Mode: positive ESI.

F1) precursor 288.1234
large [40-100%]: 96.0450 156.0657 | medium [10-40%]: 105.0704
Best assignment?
Likely Pipermethystine, CC(=O)OC1C=CC(=O)N(C(=O)CCc2ccccc2)C1 (C16H17NO4, [M+H]+). Confidence 0.79. Retention 1311 s.
Peaks:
- 96.0450: C5H6NO+
- 105.0704: C8H9+ (piece *CCc1ccccc1)
- 156.0657: C7H10NO3+ (piece *N1CC(OC(C)=O)C=CC1=O)
Chance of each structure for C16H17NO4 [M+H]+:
- Pipermethystine, CC(=O)OC1C=CC(=O)N(C(=O)CCc2ccccc2)C1, p=0.79
- other, p=0.21

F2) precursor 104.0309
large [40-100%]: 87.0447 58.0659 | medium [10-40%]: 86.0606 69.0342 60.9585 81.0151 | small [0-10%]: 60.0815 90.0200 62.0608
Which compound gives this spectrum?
No confident formula. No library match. Retention 1289 s.

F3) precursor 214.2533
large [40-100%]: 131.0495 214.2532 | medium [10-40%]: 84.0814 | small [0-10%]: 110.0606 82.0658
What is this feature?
Tentative composition C14H32N+. Retention 1312 s.

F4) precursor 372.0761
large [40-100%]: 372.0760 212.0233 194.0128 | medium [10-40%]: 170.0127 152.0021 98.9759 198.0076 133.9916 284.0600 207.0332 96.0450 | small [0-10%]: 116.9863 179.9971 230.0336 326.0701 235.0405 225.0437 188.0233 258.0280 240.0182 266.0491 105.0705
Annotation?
Reads as calcium adduct ion (CaC17H18NO6+). Confidence 0.54. Retention 1313 s.

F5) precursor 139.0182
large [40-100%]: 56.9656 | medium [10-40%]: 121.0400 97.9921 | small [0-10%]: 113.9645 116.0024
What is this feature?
Reads as calcium adduct ion (CaC4H7N2O+). Confidence 0.92. Retention 1292 s.

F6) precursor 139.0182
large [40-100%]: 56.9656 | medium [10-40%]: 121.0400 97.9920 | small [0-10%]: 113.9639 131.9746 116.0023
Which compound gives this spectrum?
Reads as calcium adduct ion (CaC4H7N2O+). Confidence 0.92. Retention 1303 s.

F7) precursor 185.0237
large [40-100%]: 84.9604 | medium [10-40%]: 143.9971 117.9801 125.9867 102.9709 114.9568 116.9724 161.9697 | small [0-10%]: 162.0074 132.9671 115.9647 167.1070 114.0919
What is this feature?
Reads as inorganic or metal-containing ion. Confidence 0.80. Retention 1295 s.

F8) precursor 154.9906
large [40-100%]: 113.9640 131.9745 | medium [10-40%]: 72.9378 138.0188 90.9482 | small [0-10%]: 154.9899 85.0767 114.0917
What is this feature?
Reads as iron adduct ion (FeC4H7N2O+). Confidence 0.96. Retention 1293 s.

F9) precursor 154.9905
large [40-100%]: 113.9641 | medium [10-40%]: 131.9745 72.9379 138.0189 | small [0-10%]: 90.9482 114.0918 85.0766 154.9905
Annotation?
Reads as iron adduct ion (FeC4H7N2O+). Confidence 0.96. Retention 1304 s.

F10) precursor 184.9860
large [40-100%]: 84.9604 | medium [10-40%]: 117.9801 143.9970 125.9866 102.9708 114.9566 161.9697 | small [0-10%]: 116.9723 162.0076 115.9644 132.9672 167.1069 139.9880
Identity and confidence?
Reads as inorganic or metal-containing ion. Confidence 0.80. Retention 1305 s.

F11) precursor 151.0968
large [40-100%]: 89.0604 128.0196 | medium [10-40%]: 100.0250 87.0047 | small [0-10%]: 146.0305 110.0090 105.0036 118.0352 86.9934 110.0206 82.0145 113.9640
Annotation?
Likely Triethylene glycol, OCCOCCOCCO (C6H14O4, [M+H]+). Likely class: Organooxygen compounds. Confidence 0.80. Retention 1302 s.
Peaks:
- 89.0604: C4H9O2+ (piece *CCOCCO)
Chance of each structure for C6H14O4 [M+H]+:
- Triethylene glycol, OCCOCCOCCO, p=0.80
- other, p=0.20

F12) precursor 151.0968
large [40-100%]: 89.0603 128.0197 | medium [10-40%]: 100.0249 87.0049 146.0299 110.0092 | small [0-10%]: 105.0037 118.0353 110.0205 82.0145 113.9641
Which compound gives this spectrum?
Likely Triethylene glycol, OCCOCCOCCO (C6H14O4, [M+H]+). Some main peaks are unassigned, so the spectrum may be mixed. Retention 1296 s.

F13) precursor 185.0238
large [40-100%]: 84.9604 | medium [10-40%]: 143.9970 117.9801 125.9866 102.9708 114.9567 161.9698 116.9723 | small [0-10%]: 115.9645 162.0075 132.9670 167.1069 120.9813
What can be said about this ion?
Reads as inorganic or metal-containing ion. Confidence 0.80. Retention 1301 s.

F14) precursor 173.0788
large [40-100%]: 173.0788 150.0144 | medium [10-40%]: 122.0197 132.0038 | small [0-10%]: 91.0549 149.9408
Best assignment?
The ion is C6H14NaO4+. This ion alone may not settle the call. Some main peaks are unassigned, so the spectrum may be mixed. Retention 1287 s.

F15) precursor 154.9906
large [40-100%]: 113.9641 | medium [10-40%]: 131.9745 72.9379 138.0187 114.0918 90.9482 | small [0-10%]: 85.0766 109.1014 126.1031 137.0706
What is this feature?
Reads as iron adduct ion (FeC4H7N2O+). Confidence 0.96. Retention 1299 s.

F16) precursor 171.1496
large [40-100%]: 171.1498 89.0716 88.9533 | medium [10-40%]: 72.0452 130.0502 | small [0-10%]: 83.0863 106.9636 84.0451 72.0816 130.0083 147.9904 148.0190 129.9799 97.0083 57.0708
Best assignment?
Tentatively 3-Cyclohexyl-1,1-dimethylurea, CN(C)C(=O)NC1CCCCC1 (C9H18N2O, [M+H]+). Confidence 0.52. Retention 1287 s.
Peaks:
- 57.0708: C4H9+
- 72.0452: C3H6NO+
- 72.0816: C4H10N+
- 83.0863: C6H11+
- 84.0451: C4H6NO+
- 89.0716: C3H9N2O+
- 171.1498: C9H19N2O+ precursor
Chance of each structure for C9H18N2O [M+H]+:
- 3-Cyclohexyl-1,1-dimethylurea, CN(C)C(=O)NC1CCCCC1, p=0.52
- other, p=0.48

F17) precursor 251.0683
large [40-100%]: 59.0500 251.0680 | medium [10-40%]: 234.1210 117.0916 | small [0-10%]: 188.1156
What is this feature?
Likely Desmethoxyyangonin, COc1cc(C=Cc2ccccc2)oc(=O)c1 (C14H12O3, [M+Na]+). Likely class: Kavalactones. This ion alone may not settle the call. Confidence 0.80. Retention 1296 s.
Peaks:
- 59.0500: C3H7O+
- 251.0680: C14H12NaO3+ precursor

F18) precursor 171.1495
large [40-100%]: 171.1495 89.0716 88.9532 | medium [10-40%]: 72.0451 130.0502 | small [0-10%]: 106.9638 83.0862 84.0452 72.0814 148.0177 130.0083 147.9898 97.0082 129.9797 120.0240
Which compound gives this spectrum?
Tentatively 3-Cyclohexyl-1,1-dimethylurea, CN(C)C(=O)NC1CCCCC1 (C9H18N2O, [M+H]+). Confidence 0.52. Retention 1294 s.
Peaks:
- 72.0451: C3H6NO+
- 72.0814: C4H10N+
- 83.0862: C6H11+
- 84.0452: C4H6NO+
- 89.0716: C3H9N2O+
- 171.1495: C9H19N2O+ precursor
Chance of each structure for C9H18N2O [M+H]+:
- 3-Cyclohexyl-1,1-dimethylurea, CN(C)C(=O)NC1CCCCC1, p=0.52
- other, p=0.48

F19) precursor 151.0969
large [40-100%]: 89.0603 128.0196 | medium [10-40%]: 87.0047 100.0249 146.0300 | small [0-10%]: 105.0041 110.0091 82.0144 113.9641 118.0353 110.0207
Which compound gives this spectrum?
Likely Triethylene glycol, OCCOCCOCCO (C6H14O4, [M+H]+). Some main peaks are unassigned, so the spectrum may be mixed. Retention 1290 s.

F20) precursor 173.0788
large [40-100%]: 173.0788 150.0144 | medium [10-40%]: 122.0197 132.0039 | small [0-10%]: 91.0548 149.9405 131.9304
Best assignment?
The ion is C6H14NaO4+. This ion alone may not settle the call. Some main peaks are unassigned, so the spectrum may be mixed. Retention 1305 s.

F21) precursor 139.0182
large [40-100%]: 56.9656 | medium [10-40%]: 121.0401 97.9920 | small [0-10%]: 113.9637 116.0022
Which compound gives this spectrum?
Reads as calcium adduct ion (CaC4H7N2O+). Confidence 0.92. Retention 1298 s.

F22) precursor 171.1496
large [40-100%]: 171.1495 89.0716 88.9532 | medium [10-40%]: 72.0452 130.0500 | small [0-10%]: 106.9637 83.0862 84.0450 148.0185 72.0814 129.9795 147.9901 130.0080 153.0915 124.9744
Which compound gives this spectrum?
Tentatively 3-Cyclohexyl-1,1-dimethylurea, CN(C)C(=O)NC1CCCCC1 (C9H18N2O, [M+H]+). Confidence 0.52. Retention 1300 s.
Peaks:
- 72.0452: C3H6NO+
- 72.0814: C4H10N+
- 83.0862: C6H11+
- 84.0450: C4H6NO+
- 89.0716: C3H9N2O+
- 171.1495: C9H19N2O+ precursor
Chance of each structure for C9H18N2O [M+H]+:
- 3-Cyclohexyl-1,1-dimethylurea, CN(C)C(=O)NC1CCCCC1, p=0.52
- other, p=0.48

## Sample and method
Organism or sample type: Piper methysticum
Acquired on: Q Exactive
Study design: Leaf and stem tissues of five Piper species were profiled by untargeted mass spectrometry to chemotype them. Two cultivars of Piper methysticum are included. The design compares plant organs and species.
Sample: strain: Honokane; material: stem
Study: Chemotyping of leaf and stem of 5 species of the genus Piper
